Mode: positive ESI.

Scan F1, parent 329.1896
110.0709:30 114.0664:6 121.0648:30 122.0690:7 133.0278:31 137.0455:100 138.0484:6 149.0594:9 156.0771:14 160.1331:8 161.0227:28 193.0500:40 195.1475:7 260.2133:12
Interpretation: Fragments with one fitting formula: 160.1331 C8H18NO2+, 121.0648 C8H9O+, 114.0664 C4H8N3O+, 110.0709 C5H8N3+. Possible markers: 110.0709 (histidine immonium). RT 4.1 min.

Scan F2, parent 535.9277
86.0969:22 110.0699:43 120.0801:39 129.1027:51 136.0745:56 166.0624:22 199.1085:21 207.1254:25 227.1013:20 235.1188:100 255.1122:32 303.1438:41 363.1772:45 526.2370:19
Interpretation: Fragments with one fitting formula: 129.1027 C6H13N2O+, 120.0801 C8H10N+, 86.0969 C5H12N+. Possible markers: 120.0801 (phenylalanine immonium), 86.0969 (leucine or isoleucine immonium). RT 4.2 min.

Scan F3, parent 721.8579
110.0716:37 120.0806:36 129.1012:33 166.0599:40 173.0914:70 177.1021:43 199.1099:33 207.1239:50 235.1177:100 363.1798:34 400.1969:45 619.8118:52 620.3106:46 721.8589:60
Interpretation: Fragments with one fitting formula: 173.0914 C7H13N2O3+, 120.0806 C8H10N+, 110.0716 C5H8N3+. Possible markers: 120.0806 (phenylalanine immonium), 110.0716 (histidine immonium). RT 4.2 min.

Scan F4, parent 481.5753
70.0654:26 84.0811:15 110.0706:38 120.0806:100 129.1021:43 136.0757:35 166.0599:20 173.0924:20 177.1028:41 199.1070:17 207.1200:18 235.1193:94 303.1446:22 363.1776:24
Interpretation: Fragments with one fitting formula: 173.0924 C7H13N2O3+, 136.0757 C8H10NO+, 129.1021 C6H13N2O+, 120.0806 C8H10N+, 110.0706 C5H8N3+, 84.0811 C5H10N+, 70.0654 C4H8N+. Possible markers: 136.0757 (tyrosine immonium), 120.0806 (phenylalanine immonium), 110.0706 (histidine immonium). RT 4.2 min.

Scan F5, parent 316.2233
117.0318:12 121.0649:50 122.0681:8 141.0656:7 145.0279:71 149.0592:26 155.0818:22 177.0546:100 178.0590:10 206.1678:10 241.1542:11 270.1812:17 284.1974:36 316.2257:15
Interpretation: Likely formula C15H29N3O4 ([M+H]+, ion C15H30N3O4+). A better scan would help confirm this. (p = 0.82). RT 4.2 min.
Fragment ions: 121.0649 C8H9O+ (loss of C7H21N3O3); 141.0656 C6H9N2O2+ (loss of C9H21NO2); 145.0279 C9H5O2+ (loss of C6H25N3O2); 149.0592 C9H9O2+ (loss of C6H21N3O2); 155.0818 C7H11N2O2+ (loss of C8H19NO2); 241.1542 C12H21N2O3+ (loss of C3H9NO); 270.1812 C13H24N3O3+ (loss of C2H6O); 284.1974 C14H26N3O3+ (loss of CH4O); 316.2257 C15H30N3O4+ precursor

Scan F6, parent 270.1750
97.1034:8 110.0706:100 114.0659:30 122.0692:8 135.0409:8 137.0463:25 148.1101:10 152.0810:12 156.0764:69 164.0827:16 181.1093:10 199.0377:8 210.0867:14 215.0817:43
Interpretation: Fragments with one fitting formula: 110.0706 C5H8N3+. Possible markers: 110.0706 (histidine immonium). RT 4.3 min.

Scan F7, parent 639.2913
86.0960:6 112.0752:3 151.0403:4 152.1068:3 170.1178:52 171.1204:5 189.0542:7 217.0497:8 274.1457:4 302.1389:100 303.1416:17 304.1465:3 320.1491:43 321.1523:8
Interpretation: Tentative composition C34H43N2O10+. Class: Benzodioxoles. Another ion of the same compound would help confirm this. (p = 0.89). RT 4.3 min.
Fragment ions: 86.0960 C5H12N+; 170.1178 C9H16NO2+; 189.0542 C11H9O3+; 217.0497 C12H9O4+; 302.1389 C17H20NO4+; 320.1491 C17H22NO5+

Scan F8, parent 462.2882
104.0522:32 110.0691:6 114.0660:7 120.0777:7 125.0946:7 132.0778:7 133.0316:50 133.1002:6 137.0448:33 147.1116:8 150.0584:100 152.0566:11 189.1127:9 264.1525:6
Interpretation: Fragments with one fitting formula: 114.0660 C4H8N3O+. RT 4.3 min.

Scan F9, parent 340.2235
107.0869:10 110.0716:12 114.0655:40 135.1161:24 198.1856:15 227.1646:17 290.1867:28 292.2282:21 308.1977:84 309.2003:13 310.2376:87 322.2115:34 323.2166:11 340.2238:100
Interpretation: Mass differences fit H2O to 322.2115, CH4O to 308.1977. Fragments with one fitting formula: 135.1161 C10H15+, 110.0716 C5H8N3+. RT 4.3 min.

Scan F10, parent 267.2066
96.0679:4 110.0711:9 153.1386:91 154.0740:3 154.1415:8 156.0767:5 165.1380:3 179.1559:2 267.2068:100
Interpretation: Fragments with one fitting formula: 153.1386 C9H17N2+. Ranked ion formulas (unconfirmed): C15H27N2O2+ 0.35. RT 4.5 min.

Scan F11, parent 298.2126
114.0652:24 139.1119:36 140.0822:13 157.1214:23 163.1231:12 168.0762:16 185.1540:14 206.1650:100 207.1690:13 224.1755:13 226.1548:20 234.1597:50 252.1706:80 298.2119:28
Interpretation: Likely formula C15H27N3O3 ([M+H]+, ion C15H28N3O3+). (p = 0.77). RT 4.5 min.
Fragment ions: 114.0652 C4H8N3O+ (loss of C11H20O2); 139.1119 C9H15O+ (loss of C6H13N3O2); 140.0822 C6H10N3O+ (loss of C9H18O2); 157.1214 C9H17O2+ (loss of C6H11N3O); 163.1231 C10H15N2+ (loss of C5H13NO3); 168.0762 C7H10N3O2+ (loss of C8H18O); 185.1540 C11H21O2+ (loss of C4H7N3O); 206.1650 C12H20N3+ (loss of C3H8O3); 224.1755 C12H22N3O+ (loss of C3H6O2); 226.1548 C11H20N3O2+ (loss of C4H8O); 234.1597 C13H20N3O+ (loss of C2H8O2); 252.1706 C13H22N3O2+ (loss of C2H6O); 298.2119 C15H28N3O3+ precursor

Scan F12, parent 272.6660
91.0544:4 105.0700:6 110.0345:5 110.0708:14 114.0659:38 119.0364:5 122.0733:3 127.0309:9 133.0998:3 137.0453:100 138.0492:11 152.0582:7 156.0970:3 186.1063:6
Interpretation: Unassigned. RT 4.5 min.

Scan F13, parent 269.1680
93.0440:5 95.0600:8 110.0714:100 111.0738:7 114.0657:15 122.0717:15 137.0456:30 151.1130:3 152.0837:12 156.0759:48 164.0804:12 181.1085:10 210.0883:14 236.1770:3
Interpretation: Fragments with one fitting formula: 114.0657 C4H8N3O+, 95.0600 C5H7N2+. RT 4.5 min.

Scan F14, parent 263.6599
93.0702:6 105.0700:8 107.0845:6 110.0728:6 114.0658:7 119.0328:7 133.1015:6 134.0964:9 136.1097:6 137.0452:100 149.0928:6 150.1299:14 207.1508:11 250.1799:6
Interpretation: Not annotated. RT 4.6 min.

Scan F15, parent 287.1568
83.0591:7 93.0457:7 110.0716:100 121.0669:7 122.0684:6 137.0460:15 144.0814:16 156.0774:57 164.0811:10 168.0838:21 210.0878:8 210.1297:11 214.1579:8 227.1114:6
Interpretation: Fragments with one fitting formula: 164.0811 C8H10N3O+. RT 4.6 min.

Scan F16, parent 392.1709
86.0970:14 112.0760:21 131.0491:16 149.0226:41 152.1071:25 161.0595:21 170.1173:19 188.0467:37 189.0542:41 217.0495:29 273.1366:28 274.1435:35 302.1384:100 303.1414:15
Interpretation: Fragments with one fitting formula: 170.1173 C9H16NO2+, 152.1071 C9H14NO+, 112.0760 C6H10NO+, 86.0970 C5H12N+. RT 4.6 min.

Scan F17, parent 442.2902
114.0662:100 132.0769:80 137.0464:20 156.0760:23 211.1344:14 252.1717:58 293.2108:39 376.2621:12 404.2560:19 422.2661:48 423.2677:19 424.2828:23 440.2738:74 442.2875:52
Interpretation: Fragments with one fitting formula: 114.0662 C4H8N3O+. Ranked ion formulas (unconfirmed): C22H40N3O6+ 0.15. RT 4.8 min.

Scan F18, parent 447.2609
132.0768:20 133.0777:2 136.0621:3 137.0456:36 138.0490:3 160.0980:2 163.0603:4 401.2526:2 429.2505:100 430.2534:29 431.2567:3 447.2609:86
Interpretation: Mass differences fit H2O to 429.2505. Ranked ion formulas (unconfirmed): C23H35N4O5+ 0.68. If right, neutral C23H34N4O5, [M+H]+. Assuming C23H35N4O5+: peaks explained: 429.2505 C23H33N4O4+, 163.0603 C6H11O5+, 137.0456 C5H5N4O+, 132.0768 C4H10N3O2+. RT 4.9 min.

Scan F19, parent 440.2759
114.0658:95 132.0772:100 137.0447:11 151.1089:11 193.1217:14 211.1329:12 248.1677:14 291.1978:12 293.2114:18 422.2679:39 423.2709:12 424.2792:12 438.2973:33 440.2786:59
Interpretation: Fragments with one fitting formula: 114.0658 C4H8N3O+. RT 4.9 min.

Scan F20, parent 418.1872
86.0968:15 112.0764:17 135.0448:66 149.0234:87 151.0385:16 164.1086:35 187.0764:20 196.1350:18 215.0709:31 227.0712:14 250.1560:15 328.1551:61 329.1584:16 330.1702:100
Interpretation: Fragments with one fitting formula: 86.0968 C5H12N+. Possible markers: 86.0968 (leucine or isoleucine immonium). RT 4.9 min.

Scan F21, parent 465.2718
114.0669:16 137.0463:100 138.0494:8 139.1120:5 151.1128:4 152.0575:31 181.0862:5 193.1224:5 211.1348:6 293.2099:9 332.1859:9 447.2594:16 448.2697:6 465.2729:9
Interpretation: Mass differences fit H2O to 447.2594. Fragments with one fitting formula: 139.1120 C9H15O+. Ranked ion formulas (unconfirmed): C23H37N4O6+ 0.17. RT 5.0 min.

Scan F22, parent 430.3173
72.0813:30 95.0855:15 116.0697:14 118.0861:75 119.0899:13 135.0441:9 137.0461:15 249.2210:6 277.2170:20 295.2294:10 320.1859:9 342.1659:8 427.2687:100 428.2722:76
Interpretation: Tentative composition C23H44NO6+. The call may need more than this one scan. Much of the strong signal is not assigned to this ion. RT 5.0 min.

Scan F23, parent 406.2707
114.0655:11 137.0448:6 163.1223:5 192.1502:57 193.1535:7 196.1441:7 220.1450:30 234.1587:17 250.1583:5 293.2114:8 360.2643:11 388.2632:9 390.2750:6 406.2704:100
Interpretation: Mass differences fit CH2O2 to 360.2643. Fragments with one fitting formula: 163.1223 C10H15N2+. RT 5.1 min.

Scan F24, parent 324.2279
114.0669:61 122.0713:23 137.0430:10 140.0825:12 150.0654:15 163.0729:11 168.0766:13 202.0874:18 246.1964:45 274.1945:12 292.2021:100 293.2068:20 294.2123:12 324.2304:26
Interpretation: Tentative composition C17H30N3O3+. (p = 0.52). RT 5.1 min.
Fragment ions: 114.0669 C4H8N3O+; 122.0713 C6H8N3+; 140.0825 C6H10N3O+ (loss of C11H20O2); 150.0654 C7H8N3O+ (loss of C10H22O2); 163.0729 C8H9N3O+•; 168.0766 C7H10N3O2+ (loss of C10H20O); 246.1964 C15H24N3+ (loss of C2H6O3); 292.2021 C16H26N3O2+ (loss of CH4O); 324.2304 C17H30N3O3+ precursor

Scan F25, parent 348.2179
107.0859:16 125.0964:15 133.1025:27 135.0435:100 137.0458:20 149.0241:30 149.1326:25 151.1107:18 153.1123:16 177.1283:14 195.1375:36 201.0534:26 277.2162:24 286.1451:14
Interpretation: Tentative composition C20H30NO4+. (p = 0.76). RT 5.2 min.
Fragment ions: 107.0859 C8H11+; 125.0964 C8H13O+; 135.0435 C8H7O2+; 149.0241 C8H5O3+ (loss of C12H25NO); 149.1326 C11H17+ (loss of C9H13NO4); 151.1107 C10H15O+ (loss of C10H15NO3); 177.1283 C12H17O+ (loss of C8H13NO3); 195.1375 C12H19O2+ (loss of C8H11NO2); 277.2162 C18H29O2+ (loss of C2HNO2)

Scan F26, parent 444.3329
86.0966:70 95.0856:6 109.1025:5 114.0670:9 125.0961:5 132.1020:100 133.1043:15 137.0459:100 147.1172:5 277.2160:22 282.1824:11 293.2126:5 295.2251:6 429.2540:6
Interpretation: Fragments with one fitting formula: 147.1172 C11H15+, 137.0459 C5H5N4O+, 132.1020 C6H14NO2+, 95.0856 C7H11+, 86.0966 C5H12N+. Possible markers: 86.0966 (leucine or isoleucine immonium). RT 5.2 min.

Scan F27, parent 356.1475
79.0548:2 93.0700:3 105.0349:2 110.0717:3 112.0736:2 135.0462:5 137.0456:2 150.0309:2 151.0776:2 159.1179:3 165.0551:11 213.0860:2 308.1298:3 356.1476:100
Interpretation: Tentative composition C18H23NNaO5+. (p = 0.60). RT 5.3 min.
Fragment ions: 79.0548 C6H7+; 93.0700 C7H9+; 112.0736 C4H11NNaO+; 150.0309 C9H5NNa+; 165.0551 C9H9O3+ (loss of C9H14NNaO2); 356.1476 C18H23NNaO5+ precursor

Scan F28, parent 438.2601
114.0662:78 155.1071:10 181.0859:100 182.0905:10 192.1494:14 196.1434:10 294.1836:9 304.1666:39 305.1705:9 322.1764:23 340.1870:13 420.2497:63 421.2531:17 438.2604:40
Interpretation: Tentative composition C22H36N3O6+. (p = 0.87). RT 5.3 min.
Fragment ions: 114.0662 C4H8N3O+; 155.1071 C9H15O2+; 181.0859 C10H13O3+; 192.1494 C11H18N3+; 196.1434 C10H18N3O+; 322.1764 C16H24N3O4+ (loss of C6H12O2); 340.1870 C16H26N3O5+ (loss of C6H10O); 420.2497 C22H34N3O5+ (loss of H2O); 438.2604 C22H36N3O6+ precursor

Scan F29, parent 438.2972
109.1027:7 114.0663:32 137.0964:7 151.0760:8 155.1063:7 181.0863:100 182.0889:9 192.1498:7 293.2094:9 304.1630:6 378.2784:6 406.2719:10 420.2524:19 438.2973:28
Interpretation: Fragments with one fitting formula: 155.1063 C9H15O2+, 137.0964 C9H13O+, 114.0663 C4H8N3O+. RT 5.4 min.

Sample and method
Source given for the study: food metagenome
Acquired on: maXis
Extract: ethanol
Material: food and beverage
Method: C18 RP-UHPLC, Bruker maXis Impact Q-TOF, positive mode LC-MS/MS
Data set: Global Foodomics dataset 3500
